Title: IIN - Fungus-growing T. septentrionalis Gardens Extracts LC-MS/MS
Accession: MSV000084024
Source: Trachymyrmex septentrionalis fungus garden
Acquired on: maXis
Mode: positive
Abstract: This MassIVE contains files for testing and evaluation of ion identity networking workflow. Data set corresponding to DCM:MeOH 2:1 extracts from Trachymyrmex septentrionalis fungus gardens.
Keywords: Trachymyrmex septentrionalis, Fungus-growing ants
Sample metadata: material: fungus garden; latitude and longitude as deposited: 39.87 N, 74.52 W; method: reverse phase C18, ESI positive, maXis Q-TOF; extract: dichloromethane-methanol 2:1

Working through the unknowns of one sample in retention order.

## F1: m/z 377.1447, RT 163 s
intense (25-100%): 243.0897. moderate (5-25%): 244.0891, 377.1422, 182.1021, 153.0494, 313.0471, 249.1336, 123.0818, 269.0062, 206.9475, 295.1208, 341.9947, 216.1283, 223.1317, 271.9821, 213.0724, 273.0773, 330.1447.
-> [M+H]+ of C17H20N4O6; best candidate, uncertain: Riboflavin, Cc1cc2nc3c(=O)[nH]c(=O)nc-3n(CC(O)C(O)C(O)CO)c2cc1C. Likely class: Pteridines and derivatives.
Assigned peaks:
m/z 377.1422 C17H21N4O6+ (precursor)
m/z 295.1208 C16H15N4O2+
m/z 223.1317 C13H19O3+
m/z 153.0494 C3H9N2O5+
Chance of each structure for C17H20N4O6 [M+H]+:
Riboflavin, Cc1cc2nc3c(=O)[nH]c(=O)nc-3n(CC(O)C(O)C(O)CO)c2cc1C (0.62)
Cc1ccc2c(nc3c(=O)[nH]c(=O)nc-3n2CC(O)C(O)C(O)CO)c1C (0.09)
C=c1nc2c(c(=O)[nH]1)=Nc1cc(C)c(O)cc1N2CC(O)C(O)C(O)CO (0.04)
other (0.25)

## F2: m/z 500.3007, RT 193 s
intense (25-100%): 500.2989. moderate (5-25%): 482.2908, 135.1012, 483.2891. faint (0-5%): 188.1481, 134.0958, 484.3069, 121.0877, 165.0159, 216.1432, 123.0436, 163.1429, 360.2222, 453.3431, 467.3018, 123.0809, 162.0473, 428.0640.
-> Neutral losses: H2O to 482.2908. By mass alone: 163.1429 C7H19N2O2+, 135.1012 C6H15O3+.

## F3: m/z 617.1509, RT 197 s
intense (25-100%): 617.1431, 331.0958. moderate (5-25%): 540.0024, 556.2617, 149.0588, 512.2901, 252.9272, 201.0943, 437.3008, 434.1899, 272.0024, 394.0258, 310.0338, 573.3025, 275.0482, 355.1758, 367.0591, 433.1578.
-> Likely formula C27H30O15 ([M+Na]+, ion C27H30NaO15+). A better scan would help confirm this.
Assigned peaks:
m/z 617.1431 C27H30NaO15+ (precursor)
m/z 149.0588 C9H9O2+
Chance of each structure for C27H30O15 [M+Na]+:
kaempferol-3-O-rutinoside, CC1OC(OCC2OC(Oc3c(-c4ccc(O)cc4)oc4cc(O)cc(O)c4c3=O)C(O)C(O)C2O)C(O)C(O)C1O (0.26)
Veronicastroside, CC1OC(OC2C(Oc3cc(O)c4c(=O)cc(-c5ccc(O)c(O)c5)oc4c3)OC(CO)C(O)C2O)C(O)C(O)C1O (0.06)
CC1OC(OC2C(Oc3c(-c4ccc(O)c(O)c4)oc4cccc(O)c4c3=O)OC(CO)C(O)C2O)C(O)C(O)C1O (0.04)
CC1OC(OCC2OC(Oc3c(-c4ccc(O)c(O)c4)oc4cccc(O)c4c3=O)C(O)C(O)C2O)C(O)C(O)C1O (0.04)
Datiscetin-3-O-rutinoside, CC1OC(OCC2OC(Oc3c(-c4ccccc4O)oc4cc(O)cc(O)c4c3=O)C(O)C(O)C2O)C(O)C(O)C1O (0.03)
other (0.57)

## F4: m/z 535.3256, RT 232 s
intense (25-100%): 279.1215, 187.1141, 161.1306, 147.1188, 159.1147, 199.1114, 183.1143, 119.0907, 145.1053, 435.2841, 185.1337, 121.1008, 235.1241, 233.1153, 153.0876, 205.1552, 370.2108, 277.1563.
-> Best ion formula, uncertain: C30H47O8+. Another ion of the same compound would help confirm this. Some main peaks are unassigned, so the spectrum may be mixed.

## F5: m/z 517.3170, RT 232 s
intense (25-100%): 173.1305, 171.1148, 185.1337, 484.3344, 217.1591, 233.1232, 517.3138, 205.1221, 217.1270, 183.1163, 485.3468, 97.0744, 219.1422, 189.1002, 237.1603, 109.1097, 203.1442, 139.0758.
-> Best ion formula, uncertain: C30H45O7+. A better scan would help confirm this.

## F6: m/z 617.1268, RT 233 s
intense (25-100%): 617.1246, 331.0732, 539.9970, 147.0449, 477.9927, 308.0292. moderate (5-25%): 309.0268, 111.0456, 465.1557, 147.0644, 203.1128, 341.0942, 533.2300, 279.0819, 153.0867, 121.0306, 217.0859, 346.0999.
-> Tentatively Tiliroside, O=C(C=Cc1ccc(O)cc1)OCC1OC(Oc2c(-c3ccc(O)cc3)oc3cc(O)cc(O)c3c2=O)C(O)C(O)C1O or a related isomer (C30H26O13, [M+Na]+).

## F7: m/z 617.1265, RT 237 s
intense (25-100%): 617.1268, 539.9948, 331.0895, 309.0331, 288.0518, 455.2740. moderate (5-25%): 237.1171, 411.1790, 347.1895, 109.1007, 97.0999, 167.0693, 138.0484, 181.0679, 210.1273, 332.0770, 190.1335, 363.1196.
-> Best ion formula, uncertain: C30H26NaO13+. A better scan would help confirm this.

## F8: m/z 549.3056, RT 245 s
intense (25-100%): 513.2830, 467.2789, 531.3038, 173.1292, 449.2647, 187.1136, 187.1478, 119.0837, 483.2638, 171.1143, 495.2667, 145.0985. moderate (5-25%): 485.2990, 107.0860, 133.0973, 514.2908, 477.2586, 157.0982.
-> Ion formula C30H45O9+; adduct and structure open. Some main peaks are unassigned, so the spectrum may be mixed.

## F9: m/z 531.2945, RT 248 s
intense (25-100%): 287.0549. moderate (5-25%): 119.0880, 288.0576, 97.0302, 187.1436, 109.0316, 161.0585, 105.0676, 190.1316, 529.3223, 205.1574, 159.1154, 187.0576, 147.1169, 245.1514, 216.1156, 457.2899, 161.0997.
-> Best ion formula, uncertain: C30H43O8+. Another ion of the same compound would help confirm this.
Assigned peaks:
m/z 287.0549 C15H11O6+
m/z 245.1514 C16H21O2+
m/z 205.1574 C14H21O+
m/z 161.0585 C10H9O2+
m/z 159.1154 C12H15+
m/z 147.1169 C11H15+

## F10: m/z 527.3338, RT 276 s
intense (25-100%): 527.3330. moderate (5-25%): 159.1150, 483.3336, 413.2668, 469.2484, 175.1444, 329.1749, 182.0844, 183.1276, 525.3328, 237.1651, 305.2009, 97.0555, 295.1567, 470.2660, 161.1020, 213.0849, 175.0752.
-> Best ion formula, uncertain: C30H48NaO6+. Another ion of the same compound would help confirm this.

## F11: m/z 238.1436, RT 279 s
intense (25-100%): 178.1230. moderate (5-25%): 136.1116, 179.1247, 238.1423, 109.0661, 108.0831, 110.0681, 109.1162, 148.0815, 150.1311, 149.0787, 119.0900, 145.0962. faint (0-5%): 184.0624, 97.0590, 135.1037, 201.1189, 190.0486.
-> Likely formula C13H19NO3 ([M+H]+, ion C13H20NO3+). A better scan would help confirm this.
Assigned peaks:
m/z 238.1423 C13H20NO3+ (precursor)
m/z 178.1230 C11H16NO+
m/z 136.1116 C9H14N+

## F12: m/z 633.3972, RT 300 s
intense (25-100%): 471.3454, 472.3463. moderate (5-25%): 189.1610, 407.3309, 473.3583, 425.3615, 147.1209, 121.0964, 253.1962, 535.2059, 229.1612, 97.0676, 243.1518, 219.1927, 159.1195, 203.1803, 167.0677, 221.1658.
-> Ion formula C36H57O9+; adduct and structure open. A better scan would help confirm this. Some main peaks are unassigned, so the spectrum may be mixed.

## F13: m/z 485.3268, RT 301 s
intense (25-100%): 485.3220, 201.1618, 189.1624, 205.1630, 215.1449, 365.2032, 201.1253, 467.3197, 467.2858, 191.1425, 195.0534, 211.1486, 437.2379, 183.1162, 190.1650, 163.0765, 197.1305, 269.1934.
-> Ion formula C30H45O5+; adduct and structure open. A better scan would help confirm this.

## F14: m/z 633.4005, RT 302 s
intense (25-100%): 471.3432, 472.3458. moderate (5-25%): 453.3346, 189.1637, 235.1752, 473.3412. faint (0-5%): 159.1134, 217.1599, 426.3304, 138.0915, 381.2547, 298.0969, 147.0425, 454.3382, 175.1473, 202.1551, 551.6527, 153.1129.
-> Likely formula C36H56O9 ([M+H]+, ion C36H57O9+). A better scan would help confirm this.
Assigned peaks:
m/z 473.3412 C33H45O2+
m/z 471.3432 C30H47O4+
m/z 453.3346 C30H45O3+
m/z 217.1599 C15H21O+
m/z 189.1637 C14H21+
m/z 175.1473 C13H19+
Chance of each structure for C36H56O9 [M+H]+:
CC1(C(=O)OC2OC(CO)C(O)C(O)C2O)CCC2(C)CCC3(C)C(=CC(=O)C4C5(C)CCC(O)C(C)(C)C5CCC43C)C2C1 (0.15)
CC1(C)CCC2(C(=O)OC3OC(CO)C(O)C(O)C3O)CCC3(C)C(=CC(=O)C4C5(C)CCC(O)C(C)(C)C5CCC43C)C2C1 (0.04)
other (0.81)

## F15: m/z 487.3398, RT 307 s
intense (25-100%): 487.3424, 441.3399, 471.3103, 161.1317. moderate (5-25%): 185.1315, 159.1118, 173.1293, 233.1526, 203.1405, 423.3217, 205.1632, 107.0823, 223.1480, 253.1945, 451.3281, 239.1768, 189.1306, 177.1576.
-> Ion formula C30H47O5+; adduct and structure open.

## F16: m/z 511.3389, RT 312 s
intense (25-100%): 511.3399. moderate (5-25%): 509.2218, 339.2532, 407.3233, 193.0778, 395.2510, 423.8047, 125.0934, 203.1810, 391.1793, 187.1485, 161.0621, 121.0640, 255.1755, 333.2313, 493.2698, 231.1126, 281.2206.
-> Best ion formula, uncertain: C30H48NaO5+. Another ion of the same compound would help confirm this.

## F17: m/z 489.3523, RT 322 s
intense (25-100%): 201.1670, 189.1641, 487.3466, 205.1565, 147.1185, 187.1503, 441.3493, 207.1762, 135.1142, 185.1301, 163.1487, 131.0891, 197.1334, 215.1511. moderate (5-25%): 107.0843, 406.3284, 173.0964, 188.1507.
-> Best ion formula, uncertain: C30H49O5+. A better scan would help confirm this. Some main peaks are unassigned, so the spectrum may be mixed.

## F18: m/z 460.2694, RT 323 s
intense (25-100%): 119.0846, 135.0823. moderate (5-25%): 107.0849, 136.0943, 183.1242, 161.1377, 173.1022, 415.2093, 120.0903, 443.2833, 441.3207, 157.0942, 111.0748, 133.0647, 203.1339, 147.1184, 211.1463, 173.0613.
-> Ion formula C26H38NO6+; adduct and structure open. A better scan would help confirm this.
Assigned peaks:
m/z 415.2093 C24H31O6+
m/z 211.1463 C16H19+
m/z 133.0647 C9H9O+
m/z 119.0846 C9H11+
m/z 107.0849 C8H11+

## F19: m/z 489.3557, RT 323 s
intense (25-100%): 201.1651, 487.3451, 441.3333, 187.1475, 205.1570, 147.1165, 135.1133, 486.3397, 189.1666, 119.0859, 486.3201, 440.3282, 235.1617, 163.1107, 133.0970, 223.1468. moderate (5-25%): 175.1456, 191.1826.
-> Ion formula C30H49O5+; adduct and structure open.

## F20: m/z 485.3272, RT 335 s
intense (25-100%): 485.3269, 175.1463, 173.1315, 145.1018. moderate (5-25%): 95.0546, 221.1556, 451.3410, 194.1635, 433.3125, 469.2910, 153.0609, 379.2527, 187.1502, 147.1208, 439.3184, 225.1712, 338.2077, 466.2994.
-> Best ion formula, uncertain: C30H45O5+.

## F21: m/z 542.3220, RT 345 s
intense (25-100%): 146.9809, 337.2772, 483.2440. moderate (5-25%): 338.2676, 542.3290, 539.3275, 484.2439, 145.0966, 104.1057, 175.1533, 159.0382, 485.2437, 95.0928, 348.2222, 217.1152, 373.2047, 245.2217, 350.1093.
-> Best ion formula, uncertain: C28H49NO7P+.

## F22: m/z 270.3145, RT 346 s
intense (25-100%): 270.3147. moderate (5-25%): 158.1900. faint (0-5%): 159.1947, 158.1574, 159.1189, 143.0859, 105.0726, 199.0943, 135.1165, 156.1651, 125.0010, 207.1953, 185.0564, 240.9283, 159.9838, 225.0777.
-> Best ion formula, uncertain: C18H40N+.
Assigned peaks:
m/z 270.3147 C18H40N+ (precursor)
m/z 158.1900 C10H24N+

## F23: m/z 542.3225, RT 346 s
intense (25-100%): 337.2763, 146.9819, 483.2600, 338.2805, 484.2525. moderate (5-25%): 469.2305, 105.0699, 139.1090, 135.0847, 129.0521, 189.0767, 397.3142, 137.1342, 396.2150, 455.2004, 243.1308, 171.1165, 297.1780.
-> Best ion formula, uncertain: C28H49NO7P+. A better scan would help confirm this.

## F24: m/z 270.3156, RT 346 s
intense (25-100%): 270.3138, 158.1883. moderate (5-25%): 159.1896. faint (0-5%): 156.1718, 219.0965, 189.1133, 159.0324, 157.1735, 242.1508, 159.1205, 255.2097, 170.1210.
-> Ion formula C18H40N+; adduct and structure open. A better scan would help confirm this.

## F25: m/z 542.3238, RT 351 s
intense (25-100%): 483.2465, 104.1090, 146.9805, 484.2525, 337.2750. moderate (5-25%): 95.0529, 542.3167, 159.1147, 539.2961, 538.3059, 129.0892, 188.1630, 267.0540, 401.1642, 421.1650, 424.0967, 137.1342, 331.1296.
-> Best ion formula, uncertain: C28H49NO7P+.
